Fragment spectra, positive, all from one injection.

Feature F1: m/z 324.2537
95.0840:51[C7H11+] 96.0863:7 97.0994:10[C7H13+] 105.0672:7 107.0848:7[C8H11+] 109.0997:53[C8H13+] 110.1029:8 111.1167:5[C8H15+] 119.0845:18[C9H11+] 123.1150:6[C9H15+] 130.0864:29[C6H12NO2+] 132.1011:100[C6H14NO2+] 133.1003:10[C10H13+] 135.1147:13[C10H15+] 147.1144:9[C11H15+] 222.1851:12[C14H24NO+] 278.2459:9[C18H32NO+] 324.2576:7
Call: Best ion formula, uncertain: C19H34NO3+. A better scan would help confirm this. Estimated probability 0.75. Eluted at 9.8 min.

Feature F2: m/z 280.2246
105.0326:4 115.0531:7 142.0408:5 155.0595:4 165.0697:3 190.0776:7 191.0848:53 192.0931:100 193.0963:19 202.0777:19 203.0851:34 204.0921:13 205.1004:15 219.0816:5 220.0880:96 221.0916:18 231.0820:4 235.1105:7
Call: Best ion formula, uncertain: C15H31NNaO2+. Another ion of the same compound would help confirm this. Some main peaks are unassigned, so the spectrum may be mixed. Eluted at 9.9 min.

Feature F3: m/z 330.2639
95.0845:56[C7H11+] 97.0636:13[C6H9O+] 97.1000:34[C7H13+] 105.0687:11[C8H9+] 118.0850:22[C5H12NO2+] 121.0990:11[C9H13+] 132.1008:100[C6H14NO2+] 133.1048:21 160.0672:10 163.1504:17 181.1568:17[C12H21O+] 183.0781:10 202.1234:12 205.1017:11 229.0298:14 241.0582:12 267.2517:11 276.1592:20
Call: Best ion formula, uncertain: C18H36NO4+. Estimated probability 0.83. Eluted at 9.8 min.

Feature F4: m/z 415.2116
100.1108:64 107.0847:5[C8H11+] 119.0846:100[C9H11+] 120.0878:10 128.1056:4 135.0800:9[C9H11O+] 144.0802:5 149.0223:3 156.1006:3 157.1382:4 210.1482:4 224.1639:6 234.1837:9 235.1800:5 241.1908:3 297.7368:5 340.2588:6 354.2748:8
Call: Best ion formula, uncertain: C24H31O6+. Estimated probability 0.58. Eluted at 9.3 min.

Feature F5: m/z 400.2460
100.1105:9[C6H14N+] 104.0686:4[C4H10NO2+] 114.0892:12[C6H12NO+] 122.0792:5[C4H12NO3+] 128.1027:6 144.0455:6[C9H6NO+] 191.0843:4[C15H11+] 192.0915:5 196.1355:5 202.0650:22 212.2386:8 220.0885:7 220.1682:4 227.1747:8 253.0533:5 287.1623:13 288.1634:4 400.2458:100[precursor]
Call: Likely formula C22H35NO4 ([M+Na]+, ion C22H35NNaO4+). Likely class: Carboxylic acids and derivatives. Another ion of the same compound would help confirm this. Estimated probability 0.91. Eluted at 9.8 min.

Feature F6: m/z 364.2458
95.0835:2 109.0995:2 132.0999:2[C6H14NO2+] 142.0530:1 154.0822:2[C6H13NNaO2+] 170.0478:1 188.0576:1 196.0952:2 206.0681:1 220.0882:1 224.0863:1 251.1615:30 252.1663:4 253.1676:1 338.2034:1 346.2325:1 356.2076:1 364.2453:100[precursor]
Call: Best ion formula, uncertain: C19H35NNaO4+. Estimated probability 0.53. Eluted at 9.8 min.

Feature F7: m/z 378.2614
95.0844:2 108.0768:1[C5H11NNa+] 109.1000:1 124.0412:1 132.1000:2[C6H14NO2+] 142.0538:1 154.0830:2[C6H13NNaO2+] 170.0487:2 188.0596:2 206.0701:1 265.1775:19 266.1799:3 267.1812:1 332.2574:1[C19H35NNaO2+] 352.2136:2 370.2285:3 371.2278:1 378.2612:100[precursor]
Call: Best ion formula, uncertain: C20H37NNaO4+. Another ion of the same compound would help confirm this. Estimated probability 0.67. Eluted at 10.3 min.

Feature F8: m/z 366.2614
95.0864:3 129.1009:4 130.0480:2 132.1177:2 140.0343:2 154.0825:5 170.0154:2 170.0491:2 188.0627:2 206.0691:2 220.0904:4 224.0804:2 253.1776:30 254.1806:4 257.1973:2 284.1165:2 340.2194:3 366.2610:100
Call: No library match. No confident formula. By mass alone: 95.0864 C7H11+. Eluted at 10.4 min.

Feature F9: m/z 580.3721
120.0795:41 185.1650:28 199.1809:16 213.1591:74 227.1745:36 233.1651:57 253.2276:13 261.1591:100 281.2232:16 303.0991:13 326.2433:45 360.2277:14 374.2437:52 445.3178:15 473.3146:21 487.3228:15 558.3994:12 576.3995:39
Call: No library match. No confident formula. Eluted at 10.2 min.

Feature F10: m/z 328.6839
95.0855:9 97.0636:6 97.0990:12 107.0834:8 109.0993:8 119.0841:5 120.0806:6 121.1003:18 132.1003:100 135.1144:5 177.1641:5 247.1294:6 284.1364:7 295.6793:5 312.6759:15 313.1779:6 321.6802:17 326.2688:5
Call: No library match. No confident formula. By mass alone: 97.0990 C7H13+, 95.0855 C7H11+. Eluted at 10.3 min.

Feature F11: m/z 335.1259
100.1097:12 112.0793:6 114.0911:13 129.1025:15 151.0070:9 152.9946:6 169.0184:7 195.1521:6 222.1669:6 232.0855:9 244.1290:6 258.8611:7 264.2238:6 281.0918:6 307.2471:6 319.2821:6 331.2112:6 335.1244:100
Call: Best ion formula, uncertain: C16H19N2O6+. A better scan would help confirm this. Eluted at 9.3 min.

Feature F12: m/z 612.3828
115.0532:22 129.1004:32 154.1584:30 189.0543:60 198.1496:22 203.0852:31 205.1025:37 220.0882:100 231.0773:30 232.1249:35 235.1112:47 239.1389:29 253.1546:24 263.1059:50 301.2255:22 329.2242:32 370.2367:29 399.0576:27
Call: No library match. No confident formula. By mass alone: 154.1584 C10H20N+. Eluted at 9.5 min.

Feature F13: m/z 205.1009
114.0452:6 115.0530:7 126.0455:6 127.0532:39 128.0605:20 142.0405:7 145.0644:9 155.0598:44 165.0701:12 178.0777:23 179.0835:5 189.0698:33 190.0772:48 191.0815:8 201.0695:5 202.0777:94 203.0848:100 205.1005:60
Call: Best ion formula, uncertain: C16H13+. Eluted at 9.6 min.

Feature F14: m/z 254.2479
97.1009:25[C7H13+] 98.1039:6 109.0988:7[C8H13+] 111.1164:5[C8H15+] 116.0608:7 117.9571:7 119.9546:5 121.0987:6[C9H13+] 126.9679:7 154.1628:5 167.0722:10 170.0515:6 188.9072:5 191.0845:6 206.0690:6 212.2373:100[C14H30N+] 213.2390:13 254.2480:18[precursor]
Call: Best ion formula, uncertain: C16H32NO+. Estimated probability 0.58. Eluted at 10.4 min.

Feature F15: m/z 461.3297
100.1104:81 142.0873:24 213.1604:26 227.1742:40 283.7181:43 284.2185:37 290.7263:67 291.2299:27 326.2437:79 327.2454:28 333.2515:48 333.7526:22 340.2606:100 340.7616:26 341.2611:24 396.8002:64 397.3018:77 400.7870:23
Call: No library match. No confident formula. By mass alone: 142.0873 C7H12NO2+, 100.1104 C6H14N+. Eluted at 9.2 min.

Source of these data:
Species: Photorhabdus or Xenorhabdus
Instrument: impact
Preparation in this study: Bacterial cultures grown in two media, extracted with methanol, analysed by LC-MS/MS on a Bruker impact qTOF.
Method: Bruker impact qTOF LC-MS/MS
Extract: methanol
Material: bacterial culture extract
Study: PhotoXeno Thai screen
Accession: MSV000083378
